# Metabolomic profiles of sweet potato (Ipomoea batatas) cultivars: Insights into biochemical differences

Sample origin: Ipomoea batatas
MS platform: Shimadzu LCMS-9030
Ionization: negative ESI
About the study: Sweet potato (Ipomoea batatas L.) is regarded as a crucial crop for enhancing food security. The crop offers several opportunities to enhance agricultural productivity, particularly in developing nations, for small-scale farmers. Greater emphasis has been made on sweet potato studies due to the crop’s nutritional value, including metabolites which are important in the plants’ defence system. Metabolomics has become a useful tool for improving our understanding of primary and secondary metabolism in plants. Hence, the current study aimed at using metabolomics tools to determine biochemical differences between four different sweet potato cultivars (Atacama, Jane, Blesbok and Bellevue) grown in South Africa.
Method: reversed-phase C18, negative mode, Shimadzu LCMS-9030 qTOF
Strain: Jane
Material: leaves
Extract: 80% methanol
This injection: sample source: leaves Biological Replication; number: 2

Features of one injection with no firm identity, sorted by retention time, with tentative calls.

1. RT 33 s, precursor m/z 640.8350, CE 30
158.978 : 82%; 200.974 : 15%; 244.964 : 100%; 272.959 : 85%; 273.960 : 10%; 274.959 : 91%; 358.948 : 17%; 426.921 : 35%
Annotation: Reads as inorganic or metal-containing ion.

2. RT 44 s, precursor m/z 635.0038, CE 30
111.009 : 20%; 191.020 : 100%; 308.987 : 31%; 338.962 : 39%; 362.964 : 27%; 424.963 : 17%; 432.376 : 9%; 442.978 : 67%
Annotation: Reads as inorganic or metal-containing ion.

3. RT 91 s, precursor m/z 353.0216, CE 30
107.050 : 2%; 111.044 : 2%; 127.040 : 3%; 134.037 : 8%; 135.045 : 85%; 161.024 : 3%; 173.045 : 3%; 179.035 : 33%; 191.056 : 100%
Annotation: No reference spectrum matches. Tentative formulas, best first: C10H14N2O8PS-, score 0.15. The spectrum may be mixed.

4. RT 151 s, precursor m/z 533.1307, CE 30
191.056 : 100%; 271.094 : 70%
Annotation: Best ion formula, uncertain: C25H25O13-.
Assigned peaks: 191.056: C7H11O6-

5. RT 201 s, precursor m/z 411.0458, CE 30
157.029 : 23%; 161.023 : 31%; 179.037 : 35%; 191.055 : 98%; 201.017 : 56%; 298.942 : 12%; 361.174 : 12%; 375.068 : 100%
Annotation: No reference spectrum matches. Tentative formulas, best first: C14H20ClN2O6S2-, score 0.09. Mass differences fit HCl to 375.068.

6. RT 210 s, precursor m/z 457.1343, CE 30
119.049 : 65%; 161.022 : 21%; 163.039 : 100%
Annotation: Likely formula C20H26O12 ([M-H]-, ion C20H25O12-).
Assigned peaks: 119.049: C8H7O-; 163.039: C9H7O3-
Possible structures for C20H26O12 [M-H]- (probability): p-Coumaric acid 4-[apiosyl-(1->2)-glucoside], O=C(O)C=Cc1ccc(OC2OC(CO)C(O)C(O)C2OC2OCC(O)(CO)C2O)cc1, p=13%; O=C(C=Cc1ccc(O)cc1)OC1OC(COC2OCC(O)(CO)C2O)C(O)C(O)C1O (in silico), p=3%; none of these, p=84%

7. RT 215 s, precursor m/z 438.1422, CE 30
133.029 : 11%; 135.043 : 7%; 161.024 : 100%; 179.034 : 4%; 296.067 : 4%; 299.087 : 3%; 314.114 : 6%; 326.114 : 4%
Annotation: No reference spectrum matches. No confident formula.

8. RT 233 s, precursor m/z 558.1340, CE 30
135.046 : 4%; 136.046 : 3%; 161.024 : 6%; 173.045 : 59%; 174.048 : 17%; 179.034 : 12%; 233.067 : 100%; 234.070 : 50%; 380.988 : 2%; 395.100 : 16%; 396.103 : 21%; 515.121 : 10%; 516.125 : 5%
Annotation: Likely formula C27H26O13 ([M-H]-, ion C27H25O13-). The selected precursor is its M+1 isotope peak.
